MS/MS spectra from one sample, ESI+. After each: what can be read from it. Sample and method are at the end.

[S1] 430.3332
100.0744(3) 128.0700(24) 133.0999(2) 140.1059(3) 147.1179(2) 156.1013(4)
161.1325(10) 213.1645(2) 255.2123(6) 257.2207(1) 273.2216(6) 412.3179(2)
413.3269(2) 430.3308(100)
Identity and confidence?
C27H44NO3+; most likely C27H43NO3 as [M+H]+. No structure assigned. Likely class: Steroids and steroid derivatives. Retention time: 182 s.
Assigned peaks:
430.3308 precursor
412.3179 C27H42NO2+ loss of H2O
273.2216 C19H29O+
161.1325 C12H17+
156.1013 C8H14NO2+
140.1059 C8H14NO+
133.0999 C10H13+
128.0700 C6H10NO2+
100.0744 C5H10NO+

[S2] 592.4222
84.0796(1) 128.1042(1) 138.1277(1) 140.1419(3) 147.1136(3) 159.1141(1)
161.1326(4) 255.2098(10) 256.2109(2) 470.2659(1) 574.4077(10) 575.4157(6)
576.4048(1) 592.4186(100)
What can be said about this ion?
C34H58NO7+; most likely C34H57NO7 as [M+H]+. No structure assigned. Likely class: Steroids and steroid derivatives. Retention time: 184 s.
Possible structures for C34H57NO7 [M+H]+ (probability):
CC1CCC2(OC3CC4C5CCC6CC(OC7OC(CO)C(O)C(O)C7O)CCC6(C)C5CCC4(C)C3C2C)N(C)C1 (in silico) 18%
something else 82%
Assigned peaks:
592.4186 precursor
575.4157 C34H57NO6+•
574.4077 C34H56NO6+ loss of H2O
255.2098 C19H27+
161.1326 C12H17+
140.1419 C9H18N+
138.1277 C9H16N+
84.0796 C5H10N+

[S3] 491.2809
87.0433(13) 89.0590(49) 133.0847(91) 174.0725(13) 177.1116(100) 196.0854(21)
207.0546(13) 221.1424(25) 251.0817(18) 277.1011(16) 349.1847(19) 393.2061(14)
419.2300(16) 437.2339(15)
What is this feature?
Small ions: 89.0590 C4H9O2+, 87.0433 C4H7O2+. Formula: undetermined. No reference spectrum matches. Retention time: 186 s.

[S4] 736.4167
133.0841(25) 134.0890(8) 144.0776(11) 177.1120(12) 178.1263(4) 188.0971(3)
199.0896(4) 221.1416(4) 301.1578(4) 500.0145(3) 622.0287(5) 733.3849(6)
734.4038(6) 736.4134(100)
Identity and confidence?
Formula: undetermined. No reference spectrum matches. Retention time: 187 s.

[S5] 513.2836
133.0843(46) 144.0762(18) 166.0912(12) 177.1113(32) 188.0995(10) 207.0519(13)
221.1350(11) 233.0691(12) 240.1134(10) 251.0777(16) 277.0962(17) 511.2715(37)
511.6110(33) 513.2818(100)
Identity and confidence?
Formula: undetermined. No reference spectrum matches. Retention time: 188 s.

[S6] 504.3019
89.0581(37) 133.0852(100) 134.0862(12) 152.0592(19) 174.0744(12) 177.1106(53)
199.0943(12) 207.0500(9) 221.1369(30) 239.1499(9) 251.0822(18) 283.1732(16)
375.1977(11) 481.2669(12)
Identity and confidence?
C21H46NO12+; most likely C21H42O12 as [M+NH4]+. No structure assigned. A better scan would help confirm this. Retention time: 189 s.
Possible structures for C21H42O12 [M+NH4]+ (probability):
COC(=O)COCCOCCOCCOCCOCCOCCOCCOCCOCCO 23%
O=C(O)CCOCCOCCOCCOCCOCCOCCOCCOCCOCCO 19%
something else 58%
Assigned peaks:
375.1977 C18H31O8+
283.1732 C12H27O7+
221.1369 C10H21O5+
207.0500 C7H11O7+
177.1106 C8H17O4+
174.0744 C7H12NO4+
133.0852 C6H13O3+

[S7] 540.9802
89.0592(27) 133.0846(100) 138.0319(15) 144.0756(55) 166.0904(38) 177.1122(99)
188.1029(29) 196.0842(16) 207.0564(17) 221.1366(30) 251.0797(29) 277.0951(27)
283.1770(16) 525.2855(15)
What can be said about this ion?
Small ions: 144.0756 C5H10N3O2+, 89.0592 C4H9O2+. Formula: undetermined. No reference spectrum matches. Retention time: 193 s.

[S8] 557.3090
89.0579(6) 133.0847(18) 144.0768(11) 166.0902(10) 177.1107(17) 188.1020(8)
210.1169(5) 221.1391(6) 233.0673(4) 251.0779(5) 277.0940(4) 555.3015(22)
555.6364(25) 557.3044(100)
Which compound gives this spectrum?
Best ion formula, uncertain: C30H46NaO8+. Retention time: 195 s.

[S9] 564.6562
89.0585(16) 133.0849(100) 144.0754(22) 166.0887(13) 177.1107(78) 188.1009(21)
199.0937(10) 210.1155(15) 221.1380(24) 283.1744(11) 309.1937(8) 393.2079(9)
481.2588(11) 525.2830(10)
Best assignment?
Small ions: 144.0754 C5H10N3O2+, 89.0585 C4H9O2+. Formula: undetermined. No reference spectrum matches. Retention time: 197 s.

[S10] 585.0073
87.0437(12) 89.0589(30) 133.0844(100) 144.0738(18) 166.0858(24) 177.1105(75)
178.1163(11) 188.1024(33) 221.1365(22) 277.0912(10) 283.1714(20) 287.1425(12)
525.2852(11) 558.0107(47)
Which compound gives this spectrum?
Small ions: 89.0589 C4H9O2+, 87.0437 C4H7O2+. Formula: undetermined. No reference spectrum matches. Retention time: 200 s.

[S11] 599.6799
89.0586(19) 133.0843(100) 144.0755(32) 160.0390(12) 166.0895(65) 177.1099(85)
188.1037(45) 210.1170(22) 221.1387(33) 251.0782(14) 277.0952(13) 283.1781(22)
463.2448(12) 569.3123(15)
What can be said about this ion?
Small ions: 144.0755 C5H10N3O2+, 89.0586 C4H9O2+. Formula: undetermined. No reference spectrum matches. Retention time: 201 s.

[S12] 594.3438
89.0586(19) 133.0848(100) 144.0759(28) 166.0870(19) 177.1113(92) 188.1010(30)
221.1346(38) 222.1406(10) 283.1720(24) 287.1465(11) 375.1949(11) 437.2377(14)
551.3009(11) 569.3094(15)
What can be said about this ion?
Small ions: 144.0759 C5H10N3O2+, 89.0586 C4H9O2+. Formula: undetermined. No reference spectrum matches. Retention time: 202 s.

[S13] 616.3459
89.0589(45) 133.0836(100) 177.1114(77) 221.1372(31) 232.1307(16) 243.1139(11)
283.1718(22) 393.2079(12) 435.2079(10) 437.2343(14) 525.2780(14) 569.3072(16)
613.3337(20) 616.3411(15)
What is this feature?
Neutral losses: C3H9NO2 to 525.2780. Small ions: 89.0589 C4H9O2+. Formula: undetermined. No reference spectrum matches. Retention time: 204 s.

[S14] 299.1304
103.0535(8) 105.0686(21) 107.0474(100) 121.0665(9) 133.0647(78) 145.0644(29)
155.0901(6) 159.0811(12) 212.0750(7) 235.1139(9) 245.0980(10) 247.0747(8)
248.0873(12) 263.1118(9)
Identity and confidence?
Ion formula C18H19O4+; adduct and structure open. A better scan would help confirm this. Retention time: 212 s.
Possible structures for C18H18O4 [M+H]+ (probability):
Enterolactone, O=C1OCC(Cc2cccc(O)c2)C1Cc1cccc(O)c1 21%
3,4-bis[(4-hydroxyphenyl)methyl]oxolan-2-one, O=C1OCC(Cc2ccc(O)cc2)C1Cc1ccc(O)cc1 6%
something else 73%
Assigned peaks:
247.0747 C17H11O2+ loss of CH8O2
145.0644 C10H9O+
133.0647 C9H9O+
105.0686 C8H9+
103.0535 C8H7+

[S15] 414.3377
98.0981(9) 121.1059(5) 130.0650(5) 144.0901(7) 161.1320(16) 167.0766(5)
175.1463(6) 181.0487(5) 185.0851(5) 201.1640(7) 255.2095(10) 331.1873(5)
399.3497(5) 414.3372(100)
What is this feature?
Best ion formula, uncertain: C27H44NO2+. Retention time: 213 s.

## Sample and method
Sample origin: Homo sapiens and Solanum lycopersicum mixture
Mass spectrometer: maXis
Serum percent: 0
Material: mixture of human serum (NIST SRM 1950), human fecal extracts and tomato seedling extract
Extract: 70/30 methanol/water, SPE Oasis HLB
Study: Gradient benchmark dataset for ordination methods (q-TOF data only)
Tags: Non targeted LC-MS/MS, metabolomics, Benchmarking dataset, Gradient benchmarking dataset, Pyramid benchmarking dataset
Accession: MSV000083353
